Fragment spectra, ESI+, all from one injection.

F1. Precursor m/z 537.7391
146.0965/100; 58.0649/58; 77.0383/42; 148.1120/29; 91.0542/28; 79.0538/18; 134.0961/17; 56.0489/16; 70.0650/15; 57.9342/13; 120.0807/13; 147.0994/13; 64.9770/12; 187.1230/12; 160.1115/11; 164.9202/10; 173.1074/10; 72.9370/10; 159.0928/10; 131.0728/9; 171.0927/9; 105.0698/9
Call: By mass alone: 173.1074 C11H13N2+, 148.1120 C10H14N+, 134.0961 C9H12N+, 120.0807 C8H10N+, 105.0698 C8H9+, 91.0542 C7H7+, 79.0538 C6H7+, 77.0383 C6H5+, 70.0650 C4H8N+, 58.0649 C3H8N+. Possible markers: 91.0542 (benzyl or tropylium), 70.0650 (proline immonium). Elutes at 22.0 min.

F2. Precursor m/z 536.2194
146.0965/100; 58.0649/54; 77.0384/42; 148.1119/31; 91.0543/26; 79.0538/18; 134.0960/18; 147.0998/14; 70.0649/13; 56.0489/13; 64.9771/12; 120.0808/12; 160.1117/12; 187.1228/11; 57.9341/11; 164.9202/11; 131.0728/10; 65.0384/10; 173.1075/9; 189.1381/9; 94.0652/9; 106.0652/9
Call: By mass alone: 173.1075 C11H13N2+, 148.1119 C10H14N+, 120.0808 C8H10N+, 106.0652 C7H8N+, 94.0652 C6H8N+, 91.0543 C7H7+, 79.0538 C6H7+, 77.0384 C6H5+, 70.0649 C4H8N+, 65.0384 C5H5+, 58.0649 C3H8N+. Possible markers: 91.0543 (benzyl or tropylium). Elutes at 22.0 min.

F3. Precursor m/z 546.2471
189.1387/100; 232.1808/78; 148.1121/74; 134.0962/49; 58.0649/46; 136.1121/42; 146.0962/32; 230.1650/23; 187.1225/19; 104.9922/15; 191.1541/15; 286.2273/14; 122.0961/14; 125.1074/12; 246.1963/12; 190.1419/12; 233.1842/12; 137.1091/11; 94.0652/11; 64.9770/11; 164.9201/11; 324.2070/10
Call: By mass alone: 148.1121 C10H14N+, 136.1121 C9H14N+, 134.0962 C9H12N+, 125.1074 C7H13N2+, 122.0961 C8H12N+, 94.0652 C6H8N+, 58.0649 C3H8N+. Elutes at 21.9 min.

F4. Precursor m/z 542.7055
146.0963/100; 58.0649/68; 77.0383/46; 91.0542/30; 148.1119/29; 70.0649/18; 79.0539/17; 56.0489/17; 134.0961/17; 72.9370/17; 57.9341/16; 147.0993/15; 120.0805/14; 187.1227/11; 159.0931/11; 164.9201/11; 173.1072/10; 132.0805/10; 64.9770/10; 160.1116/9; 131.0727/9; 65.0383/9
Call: By mass alone: 173.1072 C11H13N2+, 148.1119 C10H14N+, 134.0961 C9H12N+, 132.0805 C9H10N+, 120.0805 C8H10N+, 91.0542 C7H7+, 79.0539 C6H7+, 77.0383 C6H5+, 70.0649 C4H8N+, 65.0383 C5H5+, 58.0649 C3H8N+. Possible markers: 91.0542 (benzyl or tropylium), 70.0649 (proline immonium). Elutes at 22.0 min.

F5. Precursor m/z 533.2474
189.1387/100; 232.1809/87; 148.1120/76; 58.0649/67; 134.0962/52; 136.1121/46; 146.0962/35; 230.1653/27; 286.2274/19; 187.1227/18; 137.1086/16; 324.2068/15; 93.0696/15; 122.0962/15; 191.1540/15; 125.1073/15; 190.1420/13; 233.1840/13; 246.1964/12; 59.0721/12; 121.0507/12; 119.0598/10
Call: By mass alone: 148.1120 C10H14N+, 136.1121 C9H14N+, 134.0962 C9H12N+, 125.1073 C7H13N2+, 122.0962 C8H12N+, 93.0696 C7H9+, 58.0649 C3H8N+. Elutes at 22.0 min.

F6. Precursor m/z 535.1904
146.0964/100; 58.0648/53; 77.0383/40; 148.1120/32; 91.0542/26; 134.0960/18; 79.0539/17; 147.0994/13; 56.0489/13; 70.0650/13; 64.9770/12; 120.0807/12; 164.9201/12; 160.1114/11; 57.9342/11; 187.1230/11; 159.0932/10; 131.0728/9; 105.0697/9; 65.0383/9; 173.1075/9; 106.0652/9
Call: By mass alone: 173.1075 C11H13N2+, 148.1120 C10H14N+, 120.0807 C8H10N+, 106.0652 C7H8N+, 105.0697 C8H9+, 91.0542 C7H7+, 79.0539 C6H7+, 77.0383 C6H5+, 70.0650 C4H8N+, 65.0383 C5H5+, 58.0648 C3H8N+. Possible markers: 91.0542 (benzyl or tropylium). Elutes at 22.0 min.

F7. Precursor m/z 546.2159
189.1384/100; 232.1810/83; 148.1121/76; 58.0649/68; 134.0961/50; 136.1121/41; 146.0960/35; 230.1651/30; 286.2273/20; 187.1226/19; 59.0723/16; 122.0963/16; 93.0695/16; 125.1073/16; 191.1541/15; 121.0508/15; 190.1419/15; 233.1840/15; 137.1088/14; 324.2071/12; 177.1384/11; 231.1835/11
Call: By mass alone: 148.1121 C10H14N+, 136.1121 C9H14N+, 134.0961 C9H12N+, 125.1073 C7H13N2+, 122.0963 C8H12N+, 93.0695 C7H9+, 58.0649 C3H8N+. Elutes at 22.0 min.

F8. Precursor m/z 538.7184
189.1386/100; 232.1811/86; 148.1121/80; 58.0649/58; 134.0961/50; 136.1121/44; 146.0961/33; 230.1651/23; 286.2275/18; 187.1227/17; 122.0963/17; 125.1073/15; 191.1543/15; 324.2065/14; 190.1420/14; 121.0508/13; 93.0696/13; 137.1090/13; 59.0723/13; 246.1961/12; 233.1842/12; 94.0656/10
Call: By mass alone: 148.1121 C10H14N+, 136.1121 C9H14N+, 134.0961 C9H12N+, 125.1073 C7H13N2+, 122.0963 C8H12N+, 94.0656 C6H8N+, 93.0696 C7H9+, 58.0649 C3H8N+. Elutes at 22.0 min.

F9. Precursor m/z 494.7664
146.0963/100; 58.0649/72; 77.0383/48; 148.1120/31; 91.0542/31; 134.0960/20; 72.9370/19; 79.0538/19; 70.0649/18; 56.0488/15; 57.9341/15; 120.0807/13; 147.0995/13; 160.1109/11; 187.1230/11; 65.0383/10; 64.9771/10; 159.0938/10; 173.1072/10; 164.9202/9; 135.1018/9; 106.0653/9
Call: By mass alone: 173.1072 C11H13N2+, 148.1120 C10H14N+, 120.0807 C8H10N+, 106.0653 C7H8N+, 91.0542 C7H7+, 79.0538 C6H7+, 77.0383 C6H5+, 70.0649 C4H8N+, 65.0383 C5H5+, 58.0649 C3H8N+. Possible markers: 91.0542 (benzyl or tropylium), 70.0649 (proline immonium). Elutes at 22.1 min.

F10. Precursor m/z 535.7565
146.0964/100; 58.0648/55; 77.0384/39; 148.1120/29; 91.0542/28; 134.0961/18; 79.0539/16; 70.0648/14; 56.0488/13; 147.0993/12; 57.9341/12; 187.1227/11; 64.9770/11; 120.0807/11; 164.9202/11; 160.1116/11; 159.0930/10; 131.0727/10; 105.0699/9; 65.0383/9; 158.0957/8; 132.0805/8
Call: By mass alone: 148.1120 C10H14N+, 134.0961 C9H12N+, 132.0805 C9H10N+, 120.0807 C8H10N+, 105.0699 C8H9+, 91.0542 C7H7+, 79.0539 C6H7+, 77.0384 C6H5+, 70.0648 C4H8N+, 65.0383 C5H5+, 58.0648 C3H8N+. Possible markers: 91.0542 (benzyl or tropylium). Elutes at 22.0 min.

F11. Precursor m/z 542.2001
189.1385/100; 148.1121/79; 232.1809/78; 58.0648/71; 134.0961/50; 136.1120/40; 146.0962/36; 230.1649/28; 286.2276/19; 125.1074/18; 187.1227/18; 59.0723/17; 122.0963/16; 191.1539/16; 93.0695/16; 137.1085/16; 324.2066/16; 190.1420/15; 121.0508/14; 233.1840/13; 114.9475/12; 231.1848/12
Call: By mass alone: 148.1121 C10H14N+, 136.1120 C9H14N+, 134.0961 C9H12N+, 125.1074 C7H13N2+, 122.0963 C8H12N+, 93.0695 C7H9+, 58.0648 C3H8N+. Elutes at 22.1 min.

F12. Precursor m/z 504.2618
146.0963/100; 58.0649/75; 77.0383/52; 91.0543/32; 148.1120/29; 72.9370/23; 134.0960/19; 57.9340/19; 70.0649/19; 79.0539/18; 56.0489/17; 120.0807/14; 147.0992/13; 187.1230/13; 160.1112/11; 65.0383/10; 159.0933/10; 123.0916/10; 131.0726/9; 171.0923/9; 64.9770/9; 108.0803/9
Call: By mass alone: 148.1120 C10H14N+, 123.0916 C7H11N2+, 120.0807 C8H10N+, 91.0543 C7H7+, 79.0539 C6H7+, 77.0383 C6H5+, 70.0649 C4H8N+, 65.0383 C5H5+, 58.0649 C3H8N+. Possible markers: 91.0543 (benzyl or tropylium), 70.0649 (proline immonium). Elutes at 22.1 min.

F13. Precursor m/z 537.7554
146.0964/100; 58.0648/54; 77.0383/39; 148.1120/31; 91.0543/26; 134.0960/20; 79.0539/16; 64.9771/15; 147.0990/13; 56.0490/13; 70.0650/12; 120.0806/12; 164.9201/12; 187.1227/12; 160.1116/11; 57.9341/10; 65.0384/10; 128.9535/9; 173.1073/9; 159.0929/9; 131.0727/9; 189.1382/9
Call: By mass alone: 173.1073 C11H13N2+, 148.1120 C10H14N+, 120.0806 C8H10N+, 91.0543 C7H7+, 79.0539 C6H7+, 77.0383 C6H5+, 70.0650 C4H8N+, 65.0384 C5H5+, 58.0648 C3H8N+. Possible markers: 91.0543 (benzyl or tropylium). Elutes at 22.0 min.

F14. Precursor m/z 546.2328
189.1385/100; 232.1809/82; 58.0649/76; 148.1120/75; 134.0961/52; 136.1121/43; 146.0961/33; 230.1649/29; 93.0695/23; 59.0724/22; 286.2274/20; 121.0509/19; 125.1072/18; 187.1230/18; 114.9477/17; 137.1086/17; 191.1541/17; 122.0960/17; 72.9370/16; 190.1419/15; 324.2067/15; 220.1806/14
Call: By mass alone: 148.1120 C10H14N+, 136.1121 C9H14N+, 134.0961 C9H12N+, 125.1072 C7H13N2+, 93.0695 C7H9+, 58.0649 C3H8N+. Elutes at 22.1 min.

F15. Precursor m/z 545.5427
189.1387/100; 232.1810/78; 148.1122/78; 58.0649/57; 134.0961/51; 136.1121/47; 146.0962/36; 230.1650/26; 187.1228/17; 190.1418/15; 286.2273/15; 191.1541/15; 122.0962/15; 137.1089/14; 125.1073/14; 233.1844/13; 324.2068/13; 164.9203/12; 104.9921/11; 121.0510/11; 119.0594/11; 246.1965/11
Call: By mass alone: 148.1122 C10H14N+, 136.1121 C9H14N+, 134.0961 C9H12N+, 125.1073 C7H13N2+, 122.0962 C8H12N+, 58.0649 C3H8N+. Elutes at 22.0 min.

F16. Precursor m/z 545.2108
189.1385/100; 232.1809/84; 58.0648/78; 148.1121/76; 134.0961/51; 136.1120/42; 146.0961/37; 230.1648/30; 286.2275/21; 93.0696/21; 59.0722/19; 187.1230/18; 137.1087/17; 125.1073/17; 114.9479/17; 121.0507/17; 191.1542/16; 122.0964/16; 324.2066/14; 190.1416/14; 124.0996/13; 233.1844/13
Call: By mass alone: 148.1121 C10H14N+, 136.1120 C9H14N+, 134.0961 C9H12N+, 125.1073 C7H13N2+, 122.0964 C8H12N+, 93.0696 C7H9+, 58.0648 C3H8N+. Elutes at 22.1 min.

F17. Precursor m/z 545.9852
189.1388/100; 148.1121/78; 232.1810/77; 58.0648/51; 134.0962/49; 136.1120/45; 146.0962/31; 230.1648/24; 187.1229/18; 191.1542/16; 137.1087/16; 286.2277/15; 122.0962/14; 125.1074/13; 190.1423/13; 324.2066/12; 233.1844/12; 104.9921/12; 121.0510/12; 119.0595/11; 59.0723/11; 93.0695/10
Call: By mass alone: 148.1121 C10H14N+, 136.1120 C9H14N+, 134.0962 C9H12N+, 125.1074 C7H13N2+, 122.0962 C8H12N+, 93.0695 C7H9+, 58.0648 C3H8N+. Elutes at 22.0 min.

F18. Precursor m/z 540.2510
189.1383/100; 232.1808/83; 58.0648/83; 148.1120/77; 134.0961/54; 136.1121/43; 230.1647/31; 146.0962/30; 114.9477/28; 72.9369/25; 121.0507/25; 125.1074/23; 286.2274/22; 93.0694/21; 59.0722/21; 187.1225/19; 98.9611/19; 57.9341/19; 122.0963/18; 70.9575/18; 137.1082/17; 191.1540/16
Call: By mass alone: 148.1120 C10H14N+, 136.1121 C9H14N+, 134.0961 C9H12N+, 125.1074 C7H13N2+, 122.0963 C8H12N+, 58.0648 C3H8N+. Candidate ion formulas, none certain: C20H38N5O12+, score 0.13. Elutes at 22.1 min.

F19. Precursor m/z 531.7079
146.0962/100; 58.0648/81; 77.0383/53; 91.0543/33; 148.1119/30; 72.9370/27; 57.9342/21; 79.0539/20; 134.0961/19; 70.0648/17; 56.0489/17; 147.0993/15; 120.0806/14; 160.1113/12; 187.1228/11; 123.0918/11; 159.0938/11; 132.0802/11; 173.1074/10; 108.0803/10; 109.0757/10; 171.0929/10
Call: By mass alone: 173.1074 C11H13N2+, 148.1119 C10H14N+, 134.0961 C9H12N+, 123.0918 C7H11N2+, 120.0806 C8H10N+, 109.0757 C6H9N2+, 91.0543 C7H7+, 79.0539 C6H7+, 77.0383 C6H5+, 70.0648 C4H8N+, 58.0648 C3H8N+. Possible markers: 91.0543 (benzyl or tropylium), 70.0648 (proline immonium). Elutes at 22.1 min.

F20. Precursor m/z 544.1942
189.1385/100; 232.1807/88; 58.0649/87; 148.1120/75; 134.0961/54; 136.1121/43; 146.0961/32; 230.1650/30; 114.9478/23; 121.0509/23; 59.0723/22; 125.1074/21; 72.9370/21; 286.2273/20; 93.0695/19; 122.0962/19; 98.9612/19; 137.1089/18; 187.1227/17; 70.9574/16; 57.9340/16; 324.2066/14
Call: By mass alone: 148.1120 C10H14N+, 136.1121 C9H14N+, 134.0961 C9H12N+, 125.1074 C7H13N2+, 122.0962 C8H12N+, 93.0695 C7H9+, 58.0649 C3H8N+. Elutes at 22.1 min.

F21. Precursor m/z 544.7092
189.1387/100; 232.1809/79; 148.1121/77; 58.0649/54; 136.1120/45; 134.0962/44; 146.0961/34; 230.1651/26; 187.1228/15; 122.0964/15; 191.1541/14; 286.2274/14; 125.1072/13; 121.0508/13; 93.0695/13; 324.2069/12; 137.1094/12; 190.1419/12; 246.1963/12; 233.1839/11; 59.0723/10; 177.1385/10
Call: By mass alone: 148.1121 C10H14N+, 136.1120 C9H14N+, 134.0962 C9H12N+, 125.1072 C7H13N2+, 122.0964 C8H12N+, 93.0695 C7H9+, 58.0649 C3H8N+. Elutes at 22.0 min.

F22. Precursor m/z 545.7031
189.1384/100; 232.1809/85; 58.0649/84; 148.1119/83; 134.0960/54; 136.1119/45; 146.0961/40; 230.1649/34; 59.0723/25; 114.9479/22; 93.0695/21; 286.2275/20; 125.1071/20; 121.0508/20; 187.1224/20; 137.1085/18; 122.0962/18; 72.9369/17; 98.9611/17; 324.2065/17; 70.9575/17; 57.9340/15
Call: By mass alone: 148.1119 C10H14N+, 136.1119 C9H14N+, 125.1071 C7H13N2+, 122.0962 C8H12N+, 58.0649 C3H8N+. Elutes at 22.1 min.

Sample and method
Species named by the depositors: Water
Run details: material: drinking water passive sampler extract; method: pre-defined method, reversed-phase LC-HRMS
Tags: Network
